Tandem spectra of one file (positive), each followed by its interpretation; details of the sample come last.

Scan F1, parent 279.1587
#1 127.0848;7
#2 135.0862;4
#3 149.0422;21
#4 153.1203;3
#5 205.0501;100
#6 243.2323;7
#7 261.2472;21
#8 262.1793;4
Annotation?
Composition C16H23O4+; not identified further. A better scan would help confirm this. Some main peaks are unassigned, so the spectrum may be mixed. RT = 5.7 min

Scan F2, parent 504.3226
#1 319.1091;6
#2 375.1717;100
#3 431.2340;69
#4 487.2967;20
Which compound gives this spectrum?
Ion formula probably C29H47NO4P+. (p = 0.59). RT = 5.8 min.
Structure candidates for C29H43O4P [M+NH4]+, most likely first: CC(C)(C)c1cc2c(c(C(C)(C)C)c1)OP(=O)(O)Oc1c(cc(C(C)(C)C)cc1C(C)(C)C)C2 (47%) | other (53%)
Peak assignments: 487.2967 C29H44O4P+ loss of NH3 | 431.2340 C25H36O4P+ loss of C4H11N | 375.1717 C21H28O4P+ | 319.1091 C17H20O4P+

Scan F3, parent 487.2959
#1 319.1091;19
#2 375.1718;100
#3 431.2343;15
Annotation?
Tentatively CC(C)(C)c1cc2c(c(C(C)(C)C)c1)OP(=O)(O)Oc1c(cc(C(C)(C)C)cc1C(C)(C)C)C2 (C29H43O4P, [M+H]+). (p = 0.54). RT = 5.8 min.
Structure candidates for C29H43O4P [M+H]+, most likely first: CC(C)(C)c1cc2c(c(C(C)(C)C)c1)OP(=O)(O)Oc1c(cc(C(C)(C)C)cc1C(C)(C)C)C2 (54%) | CC(C)(C)c1ccc2c(C(C)(C)C)c1Cc1c(C(C)(C)C)ccc(c1C(C)(C)C)OP(=O)(O)O2 (4%) | COP1(=O)Oc2c(cc(C(C)(C)C)cc2C(C)(C)C)-c2cc(C(C)(C)C)cc(C(C)(C)C)c2O1 (4%) | CC(C)(C)c1cc2c(c(C(C)(C)C)c1)Cc1c(cc(C(C)(C)C)cc1C(C)(C)C)OP(=O)(O)O2 (4%) | other (34%)
Peak assignments: 431.2343 C25H36O4P+ loss of C4H8 | 375.1718 C21H28O4P+ | 319.1091 C17H20O4P+

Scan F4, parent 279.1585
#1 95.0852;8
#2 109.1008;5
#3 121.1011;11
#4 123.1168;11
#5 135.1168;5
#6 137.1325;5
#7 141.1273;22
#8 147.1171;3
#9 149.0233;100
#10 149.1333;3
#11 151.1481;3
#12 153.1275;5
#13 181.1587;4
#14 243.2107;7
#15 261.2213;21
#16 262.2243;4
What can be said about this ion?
Likely formula C16H22O4 ([M+H]+, ion C16H23O4+). (p = 1.00). RT = 5.8 min.
Structure candidates for C16H22O4 [M+H]+, most likely first: Dibutyl phthalate, CCCCOC(=O)c1ccccc1C(=O)OCCCC (20%) | Diisobutyl phthalate, CC(C)COC(=O)c1ccccc1C(=O)OCC(C)C (7%) | Octyl hydrogen phthalate, CCCCCCCCOC(=O)c1ccccc1C(=O)O (5%) | MEHP, CCCCC(CC)COC(=O)c1ccccc1C(=O)O (3%) | other (65%)
Peak assignments: 153.1275 C10H17O+ | 149.0233 C8H5O3+ | 141.1273 C9H17O+ | 137.1325 C10H17+ | 135.1168 C10H15+ | 123.1168 C9H15+ | 121.1011 C9H13+ | 109.1008 C8H13+ | 95.0852 C7H11+

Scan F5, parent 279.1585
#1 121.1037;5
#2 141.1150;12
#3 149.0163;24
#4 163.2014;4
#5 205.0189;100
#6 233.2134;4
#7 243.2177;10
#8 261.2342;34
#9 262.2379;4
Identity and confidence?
Composition C16H23O4+; not identified further. A better scan would help confirm this. Some main peaks are unassigned, so the spectrum may be mixed. RT = 5.8 min

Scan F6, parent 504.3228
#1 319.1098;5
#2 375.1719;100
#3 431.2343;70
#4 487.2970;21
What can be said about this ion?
Ion formula probably C29H47NO4P+. (p = 0.59). RT = 6.0 min.
Structure candidates for C29H43O4P [M+NH4]+, most likely first: CC(C)(C)c1cc2c(c(C(C)(C)C)c1)OP(=O)(O)Oc1c(cc(C(C)(C)C)cc1C(C)(C)C)C2 (47%) | other (53%)
Peak assignments: 487.2970 C29H44O4P+ loss of NH3 | 431.2343 C25H36O4P+ loss of C4H11N | 375.1719 C21H28O4P+ | 319.1098 C17H20O4P+

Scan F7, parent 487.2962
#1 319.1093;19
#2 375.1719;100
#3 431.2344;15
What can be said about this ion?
Tentatively CC(C)(C)c1cc2c(c(C(C)(C)C)c1)OP(=O)(O)Oc1c(cc(C(C)(C)C)cc1C(C)(C)C)C2 (C29H43O4P, [M+H]+). Likely class: Organic phosphoric acids and derivatives. (p = 0.54). RT = 6.0 min.
Structure candidates for C29H43O4P [M+H]+, most likely first: CC(C)(C)c1cc2c(c(C(C)(C)C)c1)OP(=O)(O)Oc1c(cc(C(C)(C)C)cc1C(C)(C)C)C2 (54%) | CC(C)(C)c1ccc2c(C(C)(C)C)c1Cc1c(C(C)(C)C)ccc(c1C(C)(C)C)OP(=O)(O)O2 (4%) | COP1(=O)Oc2c(cc(C(C)(C)C)cc2C(C)(C)C)-c2cc(C(C)(C)C)cc(C(C)(C)C)c2O1 (4%) | CC(C)(C)c1cc2c(c(C(C)(C)C)c1)Cc1c(cc(C(C)(C)C)cc1C(C)(C)C)OP(=O)(O)O2 (4%) | other (34%)
Peak assignments: 431.2344 C25H36O4P+ loss of C4H8 | 375.1719 C21H28O4P+ | 319.1093 C17H20O4P+

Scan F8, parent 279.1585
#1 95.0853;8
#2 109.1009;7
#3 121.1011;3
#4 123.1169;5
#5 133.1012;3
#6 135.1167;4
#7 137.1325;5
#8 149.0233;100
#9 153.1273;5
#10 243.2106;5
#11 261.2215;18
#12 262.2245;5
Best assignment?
Likely formula C16H22O4 ([M+H]+, ion C16H23O4+). (p = 0.93). RT = 6.0 min.
Structure candidates for C16H22O4 [M+H]+, most likely first: Dibutyl phthalate, CCCCOC(=O)c1ccccc1C(=O)OCCCC (30%) | Diisobutyl phthalate, CC(C)COC(=O)c1ccccc1C(=O)OCC(C)C (7%) | MEHP, CCCCC(CC)COC(=O)c1ccccc1C(=O)O (5%) | other (58%)
Peak assignments: 153.1273 C10H17O+ | 149.0233 C8H5O3+ | 137.1325 C10H17+ | 123.1169 C9H15+ | 109.1009 C8H13+ | 95.0853 C7H11+

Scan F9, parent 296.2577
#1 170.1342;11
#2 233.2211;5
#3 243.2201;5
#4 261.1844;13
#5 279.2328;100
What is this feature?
Composition C18H34NO2+; not identified further. A better scan would help confirm this. RT = 6.0 min

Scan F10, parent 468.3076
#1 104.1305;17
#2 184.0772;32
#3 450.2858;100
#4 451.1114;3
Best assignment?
Composition C22H47NO7P+; not identified further. Some main peaks are unassigned, so the spectrum may be mixed. RT = 6.1 min

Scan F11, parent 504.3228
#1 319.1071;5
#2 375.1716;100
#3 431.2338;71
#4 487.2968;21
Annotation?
Ion formula probably C29H47NO4P+. (p = 0.59). RT = 6.1 min.
Structure candidates for C29H43O4P [M+NH4]+, most likely first: CC(C)(C)c1cc2c(c(C(C)(C)C)c1)OP(=O)(O)Oc1c(cc(C(C)(C)C)cc1C(C)(C)C)C2 (47%) | other (53%)
Peak assignments: 487.2968 C29H44O4P+ loss of NH3 | 431.2338 C25H36O4P+ loss of C4H11N | 375.1716 C21H28O4P+

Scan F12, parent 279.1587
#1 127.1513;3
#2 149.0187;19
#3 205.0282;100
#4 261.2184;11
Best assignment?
Composition C16H23O4+; not identified further. A better scan would help confirm this. Some main peaks are unassigned, so the spectrum may be mixed. RT = 6.2 min

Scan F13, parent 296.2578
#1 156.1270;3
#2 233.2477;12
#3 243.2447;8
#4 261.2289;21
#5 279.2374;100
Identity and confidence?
Composition C18H34NO2+; not identified further. A better scan would help confirm this. Some main peaks are unassigned, so the spectrum may be mixed. RT = 6.2 min

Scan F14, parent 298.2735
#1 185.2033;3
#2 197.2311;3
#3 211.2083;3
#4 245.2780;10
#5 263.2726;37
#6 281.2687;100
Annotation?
Ion formula probably C18H36NO2+. RT = 6.3 min

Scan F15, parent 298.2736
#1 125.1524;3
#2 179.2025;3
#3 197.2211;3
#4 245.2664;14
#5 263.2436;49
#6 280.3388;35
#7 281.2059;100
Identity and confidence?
Ion formula probably C18H36NO2+. Some main peaks are unassigned, so the spectrum may be mixed. RT = 6.5 min

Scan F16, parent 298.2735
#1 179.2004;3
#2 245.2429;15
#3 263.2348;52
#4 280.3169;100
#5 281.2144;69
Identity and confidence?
Ion formula probably C18H36NO2+. A better scan would help confirm this. Some main peaks are unassigned, so the spectrum may be mixed. RT = 6.7 min

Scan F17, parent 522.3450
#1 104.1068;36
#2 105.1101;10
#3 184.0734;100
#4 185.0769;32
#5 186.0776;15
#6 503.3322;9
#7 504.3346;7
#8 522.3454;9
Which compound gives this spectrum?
Probably LPC 18:2, C26H50NO7P, as [M+H]+. What was isolated is the M+2 isotope of that ion. (p = 0.76). RT = 6.7 min

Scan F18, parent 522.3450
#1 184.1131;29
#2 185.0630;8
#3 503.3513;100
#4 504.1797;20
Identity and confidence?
Ion formula probably C26H51NO7P+. What was isolated is the M+2 isotope of that ion. RT = 6.7 min

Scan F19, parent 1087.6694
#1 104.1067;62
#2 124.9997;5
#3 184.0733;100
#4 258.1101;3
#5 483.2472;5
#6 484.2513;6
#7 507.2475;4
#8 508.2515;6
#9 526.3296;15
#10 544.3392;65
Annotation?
Ion formula probably C56H101N2O14P2+. (p = 0.59). RT = 6.7 min.
Peak assignments: 184.0733 C5H15NO4P+ | 124.9997 C2H6O4P+ | 104.1067 C5H14NO+

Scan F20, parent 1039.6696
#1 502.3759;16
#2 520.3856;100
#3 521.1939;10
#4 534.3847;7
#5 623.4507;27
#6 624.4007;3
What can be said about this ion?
Ion formula probably C52H101N2O14P2+. A better scan would help confirm this. Some main peaks are unassigned, so the spectrum may be mixed. RT = 6.8 min

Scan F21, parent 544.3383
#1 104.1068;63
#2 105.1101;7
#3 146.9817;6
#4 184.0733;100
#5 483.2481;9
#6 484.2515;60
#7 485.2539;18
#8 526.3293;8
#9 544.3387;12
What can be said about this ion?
Probably LPC 20:4, C28H50NO7P, as [M+H]+. (p = 0.75). RT = 6.8 min.
Peak assignments: 544.3387 C28H51NO7P+ precursor | 526.3293 C28H49NO6P+ loss of H2O | 184.0733 C5H15NO4P+ | 104.1068 C5H14NO+

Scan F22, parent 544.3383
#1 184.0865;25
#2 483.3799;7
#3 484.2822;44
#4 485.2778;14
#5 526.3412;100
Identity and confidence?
Composition C28H51NO7P+; not identified further. A better scan would help confirm this. Some main peaks are unassigned, so the spectrum may be mixed. RT = 6.8 min

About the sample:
Sample origin: Homo sapiens
Study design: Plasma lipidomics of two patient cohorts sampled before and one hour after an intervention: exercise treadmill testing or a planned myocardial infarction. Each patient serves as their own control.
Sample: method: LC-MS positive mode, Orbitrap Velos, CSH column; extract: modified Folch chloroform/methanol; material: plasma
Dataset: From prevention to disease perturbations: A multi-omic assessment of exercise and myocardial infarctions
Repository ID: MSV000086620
